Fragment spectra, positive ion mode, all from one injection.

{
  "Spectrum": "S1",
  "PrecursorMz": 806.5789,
  "msms": [[80.951, 8], [83.033, 8], [129.103, 8], [184.038, 8], [184.073, 100, "C5H15NO4P+"], [185.081, 9, "C9H13O4+"], [396.910, 10], [434.153, 9], [498.302, 10], [570.998, 8], [602.816, 9], [725.627, 10], [745.469, 8], [796.686, 27]]
}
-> A weak lead: PC 38:6, C46H80NO8P, [M+H]+. This scan alone may not settle the call. (p = 0.64). RT 4.3 min.

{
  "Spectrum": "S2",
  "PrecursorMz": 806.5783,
  "msms": [[132.077, 8], [158.059, 8], [184.072, 100, "C5H15NO4P+"], [296.020, 10], [329.211, 9], [341.154, 10], [378.908, 7], [473.109, 6], [621.488, 6], [637.334, 8], [692.694, 8], [701.978, 7], [722.912, 7], [806.575, 46, "C46H81NO8P+ precursor"]]
}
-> A weak lead: PC 38:6, C46H80NO8P, [M+H]+. This scan alone may not settle the call. (p = 0.62). RT 4.4 min.

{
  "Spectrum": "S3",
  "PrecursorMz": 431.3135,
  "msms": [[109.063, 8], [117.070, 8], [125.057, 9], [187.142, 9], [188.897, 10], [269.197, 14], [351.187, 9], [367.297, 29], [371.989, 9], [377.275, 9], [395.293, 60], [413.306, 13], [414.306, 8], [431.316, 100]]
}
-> Composition C27H43O4+; not identified further. This scan alone may not settle the call. RT 4.4 min.

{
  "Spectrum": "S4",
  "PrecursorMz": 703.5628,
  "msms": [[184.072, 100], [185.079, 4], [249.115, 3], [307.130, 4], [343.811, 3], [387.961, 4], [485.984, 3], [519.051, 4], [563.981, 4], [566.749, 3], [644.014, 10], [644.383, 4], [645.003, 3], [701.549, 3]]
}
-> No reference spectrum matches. Ranked ion formulas (unconfirmed): C40H80O7P+, score 0.25. RT 4.4 min.

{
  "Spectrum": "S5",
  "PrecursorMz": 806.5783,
  "msms": [[184.073, 100, "C5H15NO4P+"], [233.128, 6, "C11H22O3P+"], [300.907, 6], [359.224, 6], [561.756, 7], [587.543, 12, "C39H71O3+"], [690.974, 6], [717.002, 6], [724.047, 8], [729.462, 7], [745.516, 6, "C44H74O7P+ loss of C2H7NO"], [747.796, 10], [760.472, 11], [806.571, 49, "C46H81NO8P+ precursor"]]
}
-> A weak lead: PC 38:6, C46H80NO8P, [M+H]+. This scan alone may not settle the call. (p = 0.58). RT 4.4 min.

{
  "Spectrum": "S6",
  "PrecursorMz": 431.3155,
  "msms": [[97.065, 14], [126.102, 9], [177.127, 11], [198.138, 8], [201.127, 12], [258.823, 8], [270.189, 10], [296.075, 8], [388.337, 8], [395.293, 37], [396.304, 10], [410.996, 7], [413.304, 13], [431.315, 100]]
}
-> Best ion formula, uncertain: C27H43O4+. RT 4.4 min.

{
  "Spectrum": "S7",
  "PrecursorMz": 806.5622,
  "msms": [[124.998, 5], [184.071, 100, "C5H15NO4P+"], [187.084, 6], [192.982, 7], [351.885, 5], [400.231, 6], [408.097, 4], [415.210, 6], [456.760, 5], [465.988, 5], [555.311, 4, "C29H48O8P+"], [600.075, 5], [634.186, 5], [806.572, 91, "C46H81NO8P+ precursor"]]
}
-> Ion C46H81NO8P+, likely [M+H]+ of C46H80NO8P; structure open. Likely class: Glycerophospholipids. (p = 0.75). RT 4.5 min.

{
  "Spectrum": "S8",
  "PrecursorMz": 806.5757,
  "msms": [[137.056, 4], [184.043, 4], [184.073, 100, "C5H15NO4P+"], [271.120, 4], [382.973, 4], [423.314, 4], [464.223, 3], [582.338, 4], [654.902, 3], [695.828, 3], [711.825, 6], [734.921, 3], [751.796, 3], [804.059, 3]]
}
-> A weak lead: PC 38:6, C46H80NO8P, [M+H]+. This scan alone may not settle the call. (p = 0.69). RT 4.5 min.

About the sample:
Source: Homo sapiens
Mass spectrometer: maXis
Study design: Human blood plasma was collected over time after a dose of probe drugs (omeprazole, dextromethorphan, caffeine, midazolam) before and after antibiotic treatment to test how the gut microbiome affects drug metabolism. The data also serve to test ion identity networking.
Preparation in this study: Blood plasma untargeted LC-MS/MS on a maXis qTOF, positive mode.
This injection: time: 060 min after dosing; clinical group: after antibiotics; method: LC-MS/MS positive mode maXis; material: blood plasma; treatment: probe drugs (omeprazole, dextromethorphan, caffeine, midazolam)
Project: INN - Drug Metabolism Blood
Repository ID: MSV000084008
